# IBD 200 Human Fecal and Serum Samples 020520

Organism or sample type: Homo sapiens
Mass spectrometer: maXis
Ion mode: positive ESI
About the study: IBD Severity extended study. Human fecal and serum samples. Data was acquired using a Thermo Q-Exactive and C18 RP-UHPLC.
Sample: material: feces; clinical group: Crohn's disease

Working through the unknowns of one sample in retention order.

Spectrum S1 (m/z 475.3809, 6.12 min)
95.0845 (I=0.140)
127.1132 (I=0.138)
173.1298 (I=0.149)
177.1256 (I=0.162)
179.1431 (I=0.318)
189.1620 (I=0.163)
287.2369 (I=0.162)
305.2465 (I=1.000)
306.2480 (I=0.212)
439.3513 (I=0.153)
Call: Neutral losses: 2 H2O to 439.3513. By mass alone: 173.1298 C13H17+, 95.0845 C7H11+.

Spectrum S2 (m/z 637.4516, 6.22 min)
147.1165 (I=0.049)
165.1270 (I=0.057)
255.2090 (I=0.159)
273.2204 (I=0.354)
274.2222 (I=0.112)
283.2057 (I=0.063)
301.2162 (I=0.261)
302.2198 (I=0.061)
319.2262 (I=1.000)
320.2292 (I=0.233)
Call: Ion formula C40H61O6+; adduct and structure open. Another ion of the same compound would help confirm this.

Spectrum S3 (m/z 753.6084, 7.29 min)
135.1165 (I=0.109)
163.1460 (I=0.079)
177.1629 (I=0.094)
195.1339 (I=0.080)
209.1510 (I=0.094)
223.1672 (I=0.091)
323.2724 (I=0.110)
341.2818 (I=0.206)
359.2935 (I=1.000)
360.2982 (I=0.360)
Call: Ion formula C48H81O6+; adduct and structure open.

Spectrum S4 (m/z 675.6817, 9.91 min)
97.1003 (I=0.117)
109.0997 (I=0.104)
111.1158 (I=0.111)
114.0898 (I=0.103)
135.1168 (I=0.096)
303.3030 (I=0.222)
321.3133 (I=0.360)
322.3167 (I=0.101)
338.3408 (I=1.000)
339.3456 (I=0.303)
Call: Ion formula C44H87N2O2+; adduct and structure open.

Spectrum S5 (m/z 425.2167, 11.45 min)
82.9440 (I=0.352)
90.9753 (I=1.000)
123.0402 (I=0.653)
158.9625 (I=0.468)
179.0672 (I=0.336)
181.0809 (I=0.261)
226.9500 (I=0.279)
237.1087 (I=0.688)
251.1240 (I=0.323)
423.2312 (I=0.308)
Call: Best ion formula, uncertain: C20H34NaO8+. This spectrum alone may not be enough to confirm it.

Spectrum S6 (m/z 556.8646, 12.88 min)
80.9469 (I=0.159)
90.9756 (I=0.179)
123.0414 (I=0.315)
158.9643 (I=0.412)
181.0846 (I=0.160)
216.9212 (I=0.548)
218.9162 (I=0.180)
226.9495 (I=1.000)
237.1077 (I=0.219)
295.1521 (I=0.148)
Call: Likely inorganic or metal-containing ion. Estimated probability 0.80.

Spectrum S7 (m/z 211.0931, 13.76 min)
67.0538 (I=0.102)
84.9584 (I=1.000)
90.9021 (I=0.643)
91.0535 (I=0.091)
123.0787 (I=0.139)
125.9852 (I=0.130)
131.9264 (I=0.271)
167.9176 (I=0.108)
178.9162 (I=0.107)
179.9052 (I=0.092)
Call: By mass alone: 67.0538 C5H7+.
